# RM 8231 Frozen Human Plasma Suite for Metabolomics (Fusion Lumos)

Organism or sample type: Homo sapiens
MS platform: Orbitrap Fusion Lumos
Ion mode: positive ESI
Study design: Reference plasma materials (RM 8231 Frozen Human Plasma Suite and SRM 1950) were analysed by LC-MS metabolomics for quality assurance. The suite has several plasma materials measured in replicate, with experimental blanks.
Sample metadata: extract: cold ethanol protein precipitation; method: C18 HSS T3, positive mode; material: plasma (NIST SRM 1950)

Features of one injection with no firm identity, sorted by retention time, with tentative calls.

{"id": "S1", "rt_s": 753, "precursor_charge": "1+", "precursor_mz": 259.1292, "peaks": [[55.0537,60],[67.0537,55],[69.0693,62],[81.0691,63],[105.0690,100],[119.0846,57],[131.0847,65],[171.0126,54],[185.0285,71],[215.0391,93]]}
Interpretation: Best ion formula, uncertain: C14H20NaO3+. Another ion of the same compound would help confirm this. Confidence 0.89.

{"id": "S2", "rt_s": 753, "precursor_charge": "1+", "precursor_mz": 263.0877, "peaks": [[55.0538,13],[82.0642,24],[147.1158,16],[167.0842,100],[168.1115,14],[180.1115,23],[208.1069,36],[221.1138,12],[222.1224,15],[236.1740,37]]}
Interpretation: Composition C12H16NaO5+; not identified further. A better scan would help confirm this.

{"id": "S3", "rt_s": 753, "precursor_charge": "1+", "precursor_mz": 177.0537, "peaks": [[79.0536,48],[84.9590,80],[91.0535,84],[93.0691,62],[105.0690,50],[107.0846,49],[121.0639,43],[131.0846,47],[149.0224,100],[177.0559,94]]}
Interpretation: Neutral losses: C2H4 to 149.0224, C3H2O3 to 91.0535. By mass alone: 105.0690 C8H9+, 91.0535 C7H7+, 79.0536 C6H7+. No formula scored well. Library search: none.

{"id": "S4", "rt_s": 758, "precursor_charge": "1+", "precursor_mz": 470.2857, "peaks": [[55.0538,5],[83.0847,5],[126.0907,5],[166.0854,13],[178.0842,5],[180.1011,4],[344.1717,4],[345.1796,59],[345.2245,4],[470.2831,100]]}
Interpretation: Composition C26H41NNaO5+; not identified further. Another ion of the same compound would help confirm this.

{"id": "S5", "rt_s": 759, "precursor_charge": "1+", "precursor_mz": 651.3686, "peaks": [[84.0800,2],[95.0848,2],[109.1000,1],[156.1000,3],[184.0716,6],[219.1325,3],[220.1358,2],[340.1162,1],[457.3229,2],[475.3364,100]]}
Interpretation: Neutral losses: C6H8O6 to 475.3364. Best ion formula, uncertain: C33H56NaO11+. Confidence 0.78.

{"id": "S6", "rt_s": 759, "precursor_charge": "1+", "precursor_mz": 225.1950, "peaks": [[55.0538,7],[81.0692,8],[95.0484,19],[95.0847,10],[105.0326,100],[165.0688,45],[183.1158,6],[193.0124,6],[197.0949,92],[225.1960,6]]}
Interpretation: Composition C13H25N2O+; not identified further. A better scan would help confirm this.

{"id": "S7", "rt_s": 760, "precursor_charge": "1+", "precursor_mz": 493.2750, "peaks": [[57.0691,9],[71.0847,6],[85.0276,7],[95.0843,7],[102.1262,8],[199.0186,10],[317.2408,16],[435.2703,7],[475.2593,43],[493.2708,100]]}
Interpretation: Best ion formula, uncertain: C25H42NaO8+.

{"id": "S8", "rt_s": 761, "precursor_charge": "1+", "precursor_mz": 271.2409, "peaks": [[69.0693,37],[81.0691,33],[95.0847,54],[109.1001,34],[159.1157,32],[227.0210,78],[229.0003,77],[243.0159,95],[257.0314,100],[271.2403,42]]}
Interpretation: Main product ions: 109.1001 C8H13+, 95.0847 C7H11+, 81.0691 C6H9+, 69.0693 C5H9+. Best ion formula, uncertain: C20H31+.
